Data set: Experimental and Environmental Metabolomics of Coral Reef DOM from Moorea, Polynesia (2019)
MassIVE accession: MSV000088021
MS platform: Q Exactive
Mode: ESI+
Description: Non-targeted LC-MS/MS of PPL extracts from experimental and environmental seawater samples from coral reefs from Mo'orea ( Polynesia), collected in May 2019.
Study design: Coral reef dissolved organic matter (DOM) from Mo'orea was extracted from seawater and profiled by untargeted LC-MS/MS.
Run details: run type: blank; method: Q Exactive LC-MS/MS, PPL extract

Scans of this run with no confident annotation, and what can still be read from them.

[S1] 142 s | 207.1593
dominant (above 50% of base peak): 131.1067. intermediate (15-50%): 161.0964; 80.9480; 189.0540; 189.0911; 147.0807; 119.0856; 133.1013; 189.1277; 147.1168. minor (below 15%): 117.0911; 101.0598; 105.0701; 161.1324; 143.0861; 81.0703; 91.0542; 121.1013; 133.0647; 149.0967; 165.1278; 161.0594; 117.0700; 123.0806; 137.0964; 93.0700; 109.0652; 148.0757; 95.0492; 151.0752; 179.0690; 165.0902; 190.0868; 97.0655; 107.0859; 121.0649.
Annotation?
Ion C10H23O4+, likely [M+H]+ of C10H22O4; structure open.

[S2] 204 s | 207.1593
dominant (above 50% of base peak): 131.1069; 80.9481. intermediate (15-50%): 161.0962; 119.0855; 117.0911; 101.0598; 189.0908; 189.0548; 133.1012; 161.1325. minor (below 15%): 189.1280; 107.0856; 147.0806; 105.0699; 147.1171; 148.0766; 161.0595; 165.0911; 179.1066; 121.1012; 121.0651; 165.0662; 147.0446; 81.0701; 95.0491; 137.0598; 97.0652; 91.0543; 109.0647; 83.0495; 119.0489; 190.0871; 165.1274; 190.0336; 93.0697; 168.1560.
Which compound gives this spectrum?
Ion C10H23O4+, likely [M+H]+ of C10H22O4; structure open.

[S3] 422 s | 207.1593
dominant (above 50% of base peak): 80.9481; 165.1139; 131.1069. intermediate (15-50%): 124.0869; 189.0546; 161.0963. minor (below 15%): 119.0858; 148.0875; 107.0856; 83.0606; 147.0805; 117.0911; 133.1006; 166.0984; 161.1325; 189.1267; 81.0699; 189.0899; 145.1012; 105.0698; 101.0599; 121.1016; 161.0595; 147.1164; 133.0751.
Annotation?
Best ion formula, uncertain: C10H23O4+. A better scan would help confirm this. Much of the strong signal is not assigned to this ion.

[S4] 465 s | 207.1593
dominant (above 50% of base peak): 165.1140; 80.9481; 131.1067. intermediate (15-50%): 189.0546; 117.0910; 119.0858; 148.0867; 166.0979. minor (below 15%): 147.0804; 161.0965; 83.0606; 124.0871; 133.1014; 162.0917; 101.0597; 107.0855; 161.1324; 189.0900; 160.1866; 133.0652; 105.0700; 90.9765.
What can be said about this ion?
Best ion formula, uncertain: C10H23O4+. The call may need more than this one scan. Much of the strong signal is not assigned to this ion.

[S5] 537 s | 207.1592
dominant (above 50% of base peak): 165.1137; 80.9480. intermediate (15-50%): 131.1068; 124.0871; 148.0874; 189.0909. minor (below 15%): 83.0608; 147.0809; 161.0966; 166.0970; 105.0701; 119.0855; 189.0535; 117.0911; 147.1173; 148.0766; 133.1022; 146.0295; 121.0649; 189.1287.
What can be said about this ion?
Best ion formula, uncertain: C10H23O4+. Possibly formed in the source.

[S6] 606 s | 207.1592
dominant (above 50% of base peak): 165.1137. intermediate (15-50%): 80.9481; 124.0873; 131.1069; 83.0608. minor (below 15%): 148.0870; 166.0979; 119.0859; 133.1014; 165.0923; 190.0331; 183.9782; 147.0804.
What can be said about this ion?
Best ion formula, uncertain: C10H23O4+. The call may need more than this one scan.

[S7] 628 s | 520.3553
dominant (above 50% of base peak): 363.1724 [C20H28O4P+ loss of C10H23N]; 385.1789; 307.1099 [C16H20O4P+]; 419.2356 [C24H36O4P+ loss of C6H15N]. intermediate (15-50%): 251.0469 [C12H12O4P+]; 475.2971 [C28H44O4P+ loss of C2H7N]. minor (below 15%): 520.3592 [precursor]; 456.1716; 317.1827; 317.2208; 317.2617; 395.3103; 80.0413; 160.0075; 75.9599.
Which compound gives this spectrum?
Likely bis(2,4-ditert-butylphenyl) ethyl phosphate, CCOP(=O)(Oc1ccc(C(C)(C)C)cc1C(C)(C)C)Oc1ccc(C(C)(C)C)cc1C(C)(C)C (C30H47O4P, [M+NH4]+).
Ranked candidates for C30H47O4P [M+NH4]+: bis(2,4-ditert-butylphenyl) ethyl phosphate, CCOP(=O)(Oc1ccc(C(C)(C)C)cc1C(C)(C)C)Oc1ccc(C(C)(C)C)cc1C(C)(C)C, p=0.72; not listed, p=0.28

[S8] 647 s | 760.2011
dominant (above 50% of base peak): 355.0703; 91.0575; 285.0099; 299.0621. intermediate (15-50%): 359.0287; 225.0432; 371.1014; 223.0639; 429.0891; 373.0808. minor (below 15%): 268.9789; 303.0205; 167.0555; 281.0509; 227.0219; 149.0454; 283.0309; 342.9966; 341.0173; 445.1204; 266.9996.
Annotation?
Likely siloxane background ion.

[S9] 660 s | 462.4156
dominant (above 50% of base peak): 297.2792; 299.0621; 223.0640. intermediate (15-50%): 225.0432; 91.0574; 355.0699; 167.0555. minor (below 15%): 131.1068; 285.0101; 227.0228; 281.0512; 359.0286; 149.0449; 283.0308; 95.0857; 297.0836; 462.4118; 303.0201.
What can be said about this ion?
Fragments with one fitting formula: 149.0449 C5H9O5+, 131.1068 C7H15O2+, 95.0857 C7H11+.

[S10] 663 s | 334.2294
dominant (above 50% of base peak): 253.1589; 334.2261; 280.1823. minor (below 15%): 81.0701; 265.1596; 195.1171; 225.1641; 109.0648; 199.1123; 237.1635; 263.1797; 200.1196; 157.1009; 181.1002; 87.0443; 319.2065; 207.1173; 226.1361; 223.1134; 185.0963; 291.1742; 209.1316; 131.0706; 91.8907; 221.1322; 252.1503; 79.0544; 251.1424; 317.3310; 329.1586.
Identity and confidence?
Fragments with one fitting formula: 157.1009 C12H13+, 109.0648 C7H9O+, 81.0701 C6H9+.

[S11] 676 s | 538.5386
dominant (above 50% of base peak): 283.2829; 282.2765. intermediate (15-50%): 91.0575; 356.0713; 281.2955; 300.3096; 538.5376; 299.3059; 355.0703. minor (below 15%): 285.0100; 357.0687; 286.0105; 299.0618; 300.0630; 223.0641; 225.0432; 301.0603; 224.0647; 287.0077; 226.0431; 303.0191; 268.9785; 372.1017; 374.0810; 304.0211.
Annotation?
Composition C34H69N2O2+; not identified further. The selected precursor is its M+1 isotope peak.

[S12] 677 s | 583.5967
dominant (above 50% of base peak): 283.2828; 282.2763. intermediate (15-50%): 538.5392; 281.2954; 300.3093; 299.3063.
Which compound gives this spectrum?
Best ion formula, uncertain: C36H76N3O2+. The selected precursor is its M+1 isotope peak.

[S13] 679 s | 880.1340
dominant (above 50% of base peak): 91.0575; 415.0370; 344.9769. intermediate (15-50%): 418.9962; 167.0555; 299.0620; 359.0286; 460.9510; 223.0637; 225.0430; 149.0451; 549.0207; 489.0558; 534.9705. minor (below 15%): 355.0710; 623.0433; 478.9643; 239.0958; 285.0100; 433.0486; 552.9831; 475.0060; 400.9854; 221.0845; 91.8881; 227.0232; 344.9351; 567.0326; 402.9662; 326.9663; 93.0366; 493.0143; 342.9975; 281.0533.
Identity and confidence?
Likely siloxane background ion.

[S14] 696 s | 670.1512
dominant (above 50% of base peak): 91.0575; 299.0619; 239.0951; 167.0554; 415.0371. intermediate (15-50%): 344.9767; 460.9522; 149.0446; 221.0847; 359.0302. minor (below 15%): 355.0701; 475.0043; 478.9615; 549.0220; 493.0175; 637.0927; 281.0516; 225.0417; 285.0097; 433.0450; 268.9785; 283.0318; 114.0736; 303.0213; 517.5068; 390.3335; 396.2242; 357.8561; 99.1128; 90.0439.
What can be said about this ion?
Likely siloxane background ion.

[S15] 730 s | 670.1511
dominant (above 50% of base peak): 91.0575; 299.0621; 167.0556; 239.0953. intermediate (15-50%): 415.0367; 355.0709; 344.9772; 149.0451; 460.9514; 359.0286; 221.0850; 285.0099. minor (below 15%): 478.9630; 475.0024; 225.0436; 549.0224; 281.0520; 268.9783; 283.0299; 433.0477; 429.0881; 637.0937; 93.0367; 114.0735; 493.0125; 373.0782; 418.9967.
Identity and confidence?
Likely siloxane background ion.

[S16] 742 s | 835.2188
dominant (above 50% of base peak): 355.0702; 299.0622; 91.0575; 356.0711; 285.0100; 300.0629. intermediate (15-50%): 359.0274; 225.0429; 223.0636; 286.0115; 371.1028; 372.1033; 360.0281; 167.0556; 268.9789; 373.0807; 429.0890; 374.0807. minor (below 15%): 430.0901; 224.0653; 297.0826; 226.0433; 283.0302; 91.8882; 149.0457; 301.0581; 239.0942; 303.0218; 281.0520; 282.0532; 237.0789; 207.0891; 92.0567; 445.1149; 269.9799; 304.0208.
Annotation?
Likely siloxane background ion.
